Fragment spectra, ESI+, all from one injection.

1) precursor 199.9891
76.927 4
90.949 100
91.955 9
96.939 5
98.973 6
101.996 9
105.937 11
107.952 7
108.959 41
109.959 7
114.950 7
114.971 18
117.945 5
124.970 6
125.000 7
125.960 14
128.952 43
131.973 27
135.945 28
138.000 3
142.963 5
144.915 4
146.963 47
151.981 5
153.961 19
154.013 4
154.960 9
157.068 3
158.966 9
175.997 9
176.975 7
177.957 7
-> Reads as inorganic or metal-containing ion. Retention time: 9.8 min.

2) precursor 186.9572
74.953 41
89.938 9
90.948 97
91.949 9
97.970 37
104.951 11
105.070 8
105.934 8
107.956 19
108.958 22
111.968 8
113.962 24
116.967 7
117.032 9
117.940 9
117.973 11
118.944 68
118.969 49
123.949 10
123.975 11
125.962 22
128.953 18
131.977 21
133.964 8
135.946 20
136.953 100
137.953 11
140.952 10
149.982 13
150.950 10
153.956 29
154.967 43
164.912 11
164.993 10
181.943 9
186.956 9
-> Reads as inorganic or metal-containing ion. This scan alone may not settle the call. Retention time: 9.8 min.

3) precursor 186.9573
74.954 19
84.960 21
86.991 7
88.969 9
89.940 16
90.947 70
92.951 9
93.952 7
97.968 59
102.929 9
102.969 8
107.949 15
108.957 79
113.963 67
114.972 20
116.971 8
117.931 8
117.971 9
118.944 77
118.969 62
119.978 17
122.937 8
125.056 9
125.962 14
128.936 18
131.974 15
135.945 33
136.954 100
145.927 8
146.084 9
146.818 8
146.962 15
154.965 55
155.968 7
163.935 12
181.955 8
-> Reads as inorganic or metal-containing ion. Retention time: 9.8 min.

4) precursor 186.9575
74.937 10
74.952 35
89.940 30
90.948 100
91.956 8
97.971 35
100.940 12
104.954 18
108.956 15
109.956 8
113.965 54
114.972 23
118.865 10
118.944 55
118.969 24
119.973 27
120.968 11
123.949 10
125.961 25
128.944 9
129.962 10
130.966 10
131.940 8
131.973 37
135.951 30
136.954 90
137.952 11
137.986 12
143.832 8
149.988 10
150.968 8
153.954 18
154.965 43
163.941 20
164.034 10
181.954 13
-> Reads as inorganic or metal-containing ion. Retention time: 9.8 min.

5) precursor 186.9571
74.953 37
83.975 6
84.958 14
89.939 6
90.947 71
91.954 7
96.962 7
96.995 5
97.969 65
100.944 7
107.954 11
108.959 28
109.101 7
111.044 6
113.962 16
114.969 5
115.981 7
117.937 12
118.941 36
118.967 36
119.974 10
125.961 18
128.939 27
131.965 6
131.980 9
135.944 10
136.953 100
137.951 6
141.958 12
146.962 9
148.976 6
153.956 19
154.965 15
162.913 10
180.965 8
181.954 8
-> Reads as inorganic or metal-containing ion. This scan alone may not settle the call. Retention time: 9.8 min.

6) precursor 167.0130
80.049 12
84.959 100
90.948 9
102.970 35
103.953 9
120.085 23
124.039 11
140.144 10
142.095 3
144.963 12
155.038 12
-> Reads as inorganic or metal-containing ion. Retention time: 9.8 min.

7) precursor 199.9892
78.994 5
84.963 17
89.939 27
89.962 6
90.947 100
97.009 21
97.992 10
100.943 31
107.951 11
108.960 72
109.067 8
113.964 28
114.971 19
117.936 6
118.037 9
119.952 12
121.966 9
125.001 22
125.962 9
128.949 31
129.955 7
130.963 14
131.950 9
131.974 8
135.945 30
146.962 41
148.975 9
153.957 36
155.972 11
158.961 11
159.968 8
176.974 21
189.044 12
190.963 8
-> Reads as inorganic or metal-containing ion. This scan alone may not settle the call. Retention time: 9.7 min.

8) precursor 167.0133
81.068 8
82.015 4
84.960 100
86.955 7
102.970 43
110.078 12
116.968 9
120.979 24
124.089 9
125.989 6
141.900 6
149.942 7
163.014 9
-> Likely calcium adduct ion: CaC5H7N2O2+. Retention time: 9.8 min.

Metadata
MS platform: maXis
Run details: run type: blank
Project: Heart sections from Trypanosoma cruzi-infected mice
